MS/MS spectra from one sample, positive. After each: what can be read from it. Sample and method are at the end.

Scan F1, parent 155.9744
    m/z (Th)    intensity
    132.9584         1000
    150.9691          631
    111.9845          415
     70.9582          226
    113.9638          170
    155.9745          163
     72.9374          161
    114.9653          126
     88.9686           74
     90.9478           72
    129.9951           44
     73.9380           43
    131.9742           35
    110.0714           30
Reads as inorganic or metal-containing ion. Estimated probability 0.80. Observed at 36 s.

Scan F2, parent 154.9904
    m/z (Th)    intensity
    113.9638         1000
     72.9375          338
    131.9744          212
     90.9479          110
Reads as inorganic or metal-containing ion. Estimated probability 0.80. Observed at 37 s.

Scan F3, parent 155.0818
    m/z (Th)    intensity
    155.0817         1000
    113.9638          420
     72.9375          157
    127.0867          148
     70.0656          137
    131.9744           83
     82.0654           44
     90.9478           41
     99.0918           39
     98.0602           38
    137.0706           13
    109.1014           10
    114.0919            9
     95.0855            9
Mass differences fit CO to 127.0867. Composition C7H11N2O2+; not identified further. Observed at 38 s.

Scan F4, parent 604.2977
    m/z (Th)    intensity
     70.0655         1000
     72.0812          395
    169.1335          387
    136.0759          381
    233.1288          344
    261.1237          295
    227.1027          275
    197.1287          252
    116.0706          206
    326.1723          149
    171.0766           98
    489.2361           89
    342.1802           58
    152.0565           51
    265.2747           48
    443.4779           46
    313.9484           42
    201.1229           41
Tentatively beta-casochemotide-1, CC(C)C(NC(=O)C1CCCN1C(=O)C(N)Cc1ccc(O)cc1)C(=O)NC(CCC(=O)O)C(=O)N1CCCC1C(=O)O or a related isomer (C29H41N5O9, [M+H]+). Class: Polypeptides. Estimated probability 0.53. Observed at 39 s.
Chance of each structure for C29H41N5O9 [M+H]+: beta-casochemotide-1, CC(C)C(NC(=O)C1CCCN1C(=O)C(N)Cc1ccc(O)cc1)C(=O)NC(CCC(=O)O)C(=O)N1CCCC1C(=O)O: 44% | other: 56%

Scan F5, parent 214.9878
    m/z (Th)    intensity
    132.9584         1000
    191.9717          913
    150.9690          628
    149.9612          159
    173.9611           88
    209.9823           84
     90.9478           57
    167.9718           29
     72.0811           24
Reads as inorganic or metal-containing ion. Estimated probability 0.80. Observed at 41 s.

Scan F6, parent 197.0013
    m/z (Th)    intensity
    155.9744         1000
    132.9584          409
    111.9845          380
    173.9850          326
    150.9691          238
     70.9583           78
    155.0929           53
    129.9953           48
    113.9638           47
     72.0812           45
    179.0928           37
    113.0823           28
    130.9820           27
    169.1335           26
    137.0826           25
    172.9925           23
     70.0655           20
Reads as inorganic or metal-containing ion. Estimated probability 0.80. Observed at 53 s.

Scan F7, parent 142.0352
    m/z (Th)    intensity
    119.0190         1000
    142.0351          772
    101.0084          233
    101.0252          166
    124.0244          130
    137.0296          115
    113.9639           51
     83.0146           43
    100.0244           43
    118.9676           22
Reads as magnesium adduct ion (MgC4H8NO3+). Estimated probability 0.95. Observed at 57 s.

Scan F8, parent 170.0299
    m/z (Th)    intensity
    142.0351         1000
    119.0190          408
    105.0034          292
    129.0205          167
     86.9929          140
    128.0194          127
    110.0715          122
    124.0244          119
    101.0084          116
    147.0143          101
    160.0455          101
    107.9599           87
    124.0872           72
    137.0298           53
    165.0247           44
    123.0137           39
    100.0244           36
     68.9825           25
Mass differences fit CO to 142.0351, C2H2O to 128.0194, CH2O2 to 124.0244. Observed at 59 s.

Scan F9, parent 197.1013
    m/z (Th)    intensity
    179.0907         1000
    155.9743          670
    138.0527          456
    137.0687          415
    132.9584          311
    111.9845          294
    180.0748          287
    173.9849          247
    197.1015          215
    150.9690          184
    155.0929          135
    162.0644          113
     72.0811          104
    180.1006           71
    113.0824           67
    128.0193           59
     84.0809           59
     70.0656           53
Mass differences fit NH3 to 180.0748, H2O to 179.0907, H2O + NH3 to 162.0644. Tentatively Arginine, NC(N)=NCCCC(N)C(=O)O or a related isomer (C6H14N4O2, [M+Na]+). Class: Carboxylic acids and derivatives. Estimated probability 0.60. Observed at 61 s.
Chance of each structure for C6H14N4O2 [M+Na]+: Arginine, NC(N)=NCCCC(N)C(=O)O: 36% | other: 64%

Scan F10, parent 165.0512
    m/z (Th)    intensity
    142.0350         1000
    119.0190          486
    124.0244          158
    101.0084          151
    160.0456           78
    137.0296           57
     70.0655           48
Reads as magnesium adduct ion (MgC6H9N2O2+). Estimated probability 0.94. Observed at 61 s.

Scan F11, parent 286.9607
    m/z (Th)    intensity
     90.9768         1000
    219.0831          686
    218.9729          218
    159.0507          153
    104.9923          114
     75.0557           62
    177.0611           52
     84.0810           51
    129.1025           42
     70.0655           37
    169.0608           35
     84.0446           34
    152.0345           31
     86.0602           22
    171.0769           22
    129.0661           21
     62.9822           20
Low-mass fragments fit 84.0810 C5H10N+, 75.0557 C2H7N2O+. Observed at 62 s.

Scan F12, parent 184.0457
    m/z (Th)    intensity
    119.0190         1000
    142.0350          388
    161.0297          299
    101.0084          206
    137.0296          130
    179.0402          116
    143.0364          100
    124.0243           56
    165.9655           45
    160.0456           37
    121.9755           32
Reads as magnesium adduct ion (MgC6H10NO4+). Estimated probability 0.63. Observed at 62 s.

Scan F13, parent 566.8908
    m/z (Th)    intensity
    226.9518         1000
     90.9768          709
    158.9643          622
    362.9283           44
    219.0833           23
Reads as inorganic or metal-containing ion. Estimated probability 0.80. Observed at 62 s.

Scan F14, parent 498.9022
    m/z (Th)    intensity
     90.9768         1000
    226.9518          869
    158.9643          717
Reads as salt cluster ion (C7H3O10F6Na6+). Estimated probability 0.96. Observed at 63 s.

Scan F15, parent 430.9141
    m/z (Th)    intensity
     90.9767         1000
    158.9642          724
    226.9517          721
Reads as salt cluster ion (C6H6O12Na7+). Estimated probability 0.84. Observed at 63 s.

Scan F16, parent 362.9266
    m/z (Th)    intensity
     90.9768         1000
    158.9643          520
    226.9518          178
Reads as inorganic or metal-containing ion. Estimated probability 0.80. Observed at 63 s.

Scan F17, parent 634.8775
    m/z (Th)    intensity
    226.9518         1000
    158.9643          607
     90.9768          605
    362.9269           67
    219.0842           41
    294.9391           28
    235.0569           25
Reads as inorganic or metal-containing ion. Estimated probability 0.80. Observed at 63 s.

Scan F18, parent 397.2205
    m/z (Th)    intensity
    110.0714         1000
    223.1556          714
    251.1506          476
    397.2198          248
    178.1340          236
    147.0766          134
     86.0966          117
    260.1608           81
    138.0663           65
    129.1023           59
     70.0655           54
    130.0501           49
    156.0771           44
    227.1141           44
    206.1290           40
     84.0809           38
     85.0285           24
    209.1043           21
Tentatively CC(C)CC(NC(=O)C(N)Cc1cnc[nH]1)C(=O)NC(CCC(N)=O)C(=O)O or a related isomer (C17H28N6O5, [M+H]+). Class: Polypeptides. Estimated probability 0.51. Observed at 67 s.
Chance of each structure for C17H28N6O5 [M+H]+: CC(C)CC(NC(=O)C(N)Cc1cnc[nH]1)C(=O)NC(CCC(N)=O)C(=O)O: 6% | CCC(C)C(NC(=O)C(N)Cc1cnc[nH]1)C(=O)NC(CCC(N)=O)C(=O)O: 4% | other: 90%

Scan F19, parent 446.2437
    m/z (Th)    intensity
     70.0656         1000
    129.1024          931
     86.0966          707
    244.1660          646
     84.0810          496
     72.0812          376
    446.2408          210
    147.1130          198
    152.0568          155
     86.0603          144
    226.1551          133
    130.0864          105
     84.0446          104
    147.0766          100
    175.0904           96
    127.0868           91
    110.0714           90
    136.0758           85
Assigned ions: 129.1024 C6H13N2O+, 70.0656 C4H8N+. C19H36N5O5S+; most likely C19H35N5O5S as [M+H]+. No structure assigned. Estimated probability 0.79. Observed at 68 s.
Chance of each structure for C19H35N5O5S [M+H]+: CSCCC(N)C(=O)NC(C)C(=O)N1CCCC1C(=O)NC(CCCCN)C(=O)O (in silico): 7% | CSCCC(NC(=O)C(C)N)C(=O)N1CCCC1C(=O)NC(CCCCN)C(=O)O (in silico): 3% | other: 90%

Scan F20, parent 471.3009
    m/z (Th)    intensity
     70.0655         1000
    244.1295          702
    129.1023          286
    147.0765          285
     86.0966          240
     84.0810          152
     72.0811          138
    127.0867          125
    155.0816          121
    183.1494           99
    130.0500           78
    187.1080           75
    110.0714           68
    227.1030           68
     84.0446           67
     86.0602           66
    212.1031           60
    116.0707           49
Low-mass fragments fit 147.0765 C5H11N2O3+, 129.1023 C6H13N2O+, 86.0966 C5H12N+, 84.0810 C5H10N+, 70.0655 C4H8N+. Often a marker: 86.0966 (leucine or isoleucine immonium), 84.0810 (lysine or pipecolate immonium), 70.0655 (proline immonium); isomers are possible. Observed at 68 s.

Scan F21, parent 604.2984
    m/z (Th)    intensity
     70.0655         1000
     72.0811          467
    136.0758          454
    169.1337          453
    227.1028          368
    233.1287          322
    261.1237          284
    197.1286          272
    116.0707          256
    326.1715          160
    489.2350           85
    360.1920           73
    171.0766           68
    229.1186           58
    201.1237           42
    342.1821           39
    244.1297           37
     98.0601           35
Tentatively beta-casochemotide-1, CC(C)C(NC(=O)C1CCCN1C(=O)C(N)Cc1ccc(O)cc1)C(=O)NC(CCC(=O)O)C(=O)N1CCCC1C(=O)O or a related isomer (C29H41N5O9, [M+H]+). Class: Polypeptides. Estimated probability 0.53. Observed at 70 s.
Chance of each structure for C29H41N5O9 [M+H]+: beta-casochemotide-1, CC(C)C(NC(=O)C1CCCN1C(=O)C(N)Cc1ccc(O)cc1)C(=O)NC(CCC(=O)O)C(=O)N1CCCC1C(=O)O: 45% | other: 55%

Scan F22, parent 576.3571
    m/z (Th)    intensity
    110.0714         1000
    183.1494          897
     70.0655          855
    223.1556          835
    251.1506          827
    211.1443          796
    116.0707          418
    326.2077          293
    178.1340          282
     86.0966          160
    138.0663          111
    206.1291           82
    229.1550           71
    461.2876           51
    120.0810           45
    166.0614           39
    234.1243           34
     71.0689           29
Low-mass fragments fit 138.0663 C6H8N3O+, 116.0707 C5H10NO2+, 110.0714 C5H8N3+, 86.0966 C5H12N+, 70.0655 C4H8N+. Often a marker: 110.0714 (histidine immonium), 86.0966 (leucine or isoleucine immonium), 70.0655 (proline immonium); isomers are possible. Observed at 70 s.

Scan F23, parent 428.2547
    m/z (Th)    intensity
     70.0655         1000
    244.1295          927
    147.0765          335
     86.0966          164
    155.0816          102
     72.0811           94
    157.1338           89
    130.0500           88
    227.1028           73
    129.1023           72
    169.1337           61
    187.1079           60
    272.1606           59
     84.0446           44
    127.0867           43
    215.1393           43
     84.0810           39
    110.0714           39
Formula candidates: C24H34N3O4+, score 0.71. If right, neutral C24H33N3O4, [M+H]+. Under C24H34N3O4+: fragment formulas: 244.1295 C10H18N3O4+, 70.0655 C4H8N+. Observed at 71 s.

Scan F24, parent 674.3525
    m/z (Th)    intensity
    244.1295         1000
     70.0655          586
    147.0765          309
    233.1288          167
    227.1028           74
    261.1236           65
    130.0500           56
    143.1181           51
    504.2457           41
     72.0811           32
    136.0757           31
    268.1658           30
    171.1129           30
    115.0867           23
Fragment formulas: 261.1236 C14H17N2O3+, 244.1295 C10H18N3O4+, 233.1288 C13H17N2O2+, 227.1028 C10H15N2O4+, 147.0765 C5H11N2O3+, 70.0655 C4H8N+. Tentatively CC(N)C(=O)NC(C(=O)N1CCCC1C(=O)NC(Cc1ccc(O)cc1)C(=O)N1CCCC1C(=O)NC(CCC(N)=O)C(=O)O)C(C)C or a related isomer (C32H47N7O9, [M+H]+). Class: Carboxylic acids and derivatives. Estimated probability 0.52. Observed at 71 s.
Chance of each structure for C32H47N7O9 [M+H]+: CC(N)C(=O)NC(C(=O)N1CCCC1C(=O)NC(Cc1ccc(O)cc1)C(=O)N1CCCC1C(=O)NC(CCC(N)=O)C(=O)O)C(C)C: 34% | other: 66%

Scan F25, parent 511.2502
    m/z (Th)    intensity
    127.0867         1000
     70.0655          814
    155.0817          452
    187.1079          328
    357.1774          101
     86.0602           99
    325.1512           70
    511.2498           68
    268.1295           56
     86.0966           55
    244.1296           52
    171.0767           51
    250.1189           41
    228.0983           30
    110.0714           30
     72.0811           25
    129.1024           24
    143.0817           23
Peaks explained: 155.0817 C7H11N2O2+, 127.0867 C6H11N2O+, 70.0655 C4H8N+. Tentatively CC(NC(=O)C1CCCN1C(=O)CNC(=O)C1CC(O)CN1C(=O)C1CCCN1C(=O)CN)C(=O)O or a related isomer (C22H34N6O8, [M+H]+). Class: Polypeptides. Estimated probability 0.65. Observed at 71 s.
Chance of each structure for C22H34N6O8 [M+H]+: CC(NC(=O)C1CCCN1C(=O)CNC(=O)C1CC(O)CN1C(=O)C1CCCN1C(=O)CN)C(=O)O: 65% | other: 35%

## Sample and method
Source given for the study: 818|Bacteroides thetaiotaomicron
Instrument: Q Exactive
Extract: C18 SPE, methanol-water (1:1)
Method: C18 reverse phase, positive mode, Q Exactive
Time: 0 h
Medium: PSB
Treatment: Fries extract
Dataset: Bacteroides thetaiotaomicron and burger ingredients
